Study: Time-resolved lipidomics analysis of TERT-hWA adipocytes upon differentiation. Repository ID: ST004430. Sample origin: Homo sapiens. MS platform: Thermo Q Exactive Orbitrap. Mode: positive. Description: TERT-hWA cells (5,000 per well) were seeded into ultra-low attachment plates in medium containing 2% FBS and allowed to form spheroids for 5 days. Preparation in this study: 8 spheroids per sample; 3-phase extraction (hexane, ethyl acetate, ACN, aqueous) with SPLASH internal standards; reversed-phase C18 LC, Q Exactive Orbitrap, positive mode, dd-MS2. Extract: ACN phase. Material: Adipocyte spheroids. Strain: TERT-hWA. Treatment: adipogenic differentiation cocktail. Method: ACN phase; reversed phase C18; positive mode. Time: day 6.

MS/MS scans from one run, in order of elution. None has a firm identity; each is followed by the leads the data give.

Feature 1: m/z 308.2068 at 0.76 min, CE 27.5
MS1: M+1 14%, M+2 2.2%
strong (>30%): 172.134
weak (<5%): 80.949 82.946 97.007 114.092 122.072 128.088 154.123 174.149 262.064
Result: Fragments with one fitting formula: 172.134 C9H18NO2+. Formula candidates: C14H30NO6+ (61% of fragment height). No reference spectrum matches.

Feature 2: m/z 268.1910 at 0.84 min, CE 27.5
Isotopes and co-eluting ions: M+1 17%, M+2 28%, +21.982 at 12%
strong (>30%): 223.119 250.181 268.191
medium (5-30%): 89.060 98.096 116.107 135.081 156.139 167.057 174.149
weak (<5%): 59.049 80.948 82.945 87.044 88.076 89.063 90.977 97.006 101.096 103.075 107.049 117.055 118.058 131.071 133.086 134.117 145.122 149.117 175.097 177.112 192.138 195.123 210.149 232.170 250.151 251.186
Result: C15H26NO3+; most likely C15H25NO3 as [M+H]+. No structure assigned.
Fragment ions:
- 98.096 = C6H12N+ (C9H14O3 lost)
- 107.049 = C7H7O+ (C8H19NO2 lost)
- 116.107 = C6H14NO+ (C9H12O2 lost)
- 131.071 = C6H11O3+ (C9H15N lost)
- 135.081 = C9H11O+ (C6H15NO2 lost)
- 156.139 = C9H18NO+ (C6H8O2 lost)
- 174.149 = C9H20NO2+ (C6H6O lost)
- 250.181 = C15H24NO2+ (H2O lost)
- 268.191 = C15H26NO3+ (precursor)

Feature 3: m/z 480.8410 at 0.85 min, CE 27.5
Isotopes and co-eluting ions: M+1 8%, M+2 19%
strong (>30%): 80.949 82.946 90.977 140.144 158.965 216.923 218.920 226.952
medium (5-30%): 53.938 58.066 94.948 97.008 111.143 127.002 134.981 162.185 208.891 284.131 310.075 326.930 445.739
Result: Reads as inorganic or metal-containing ion.
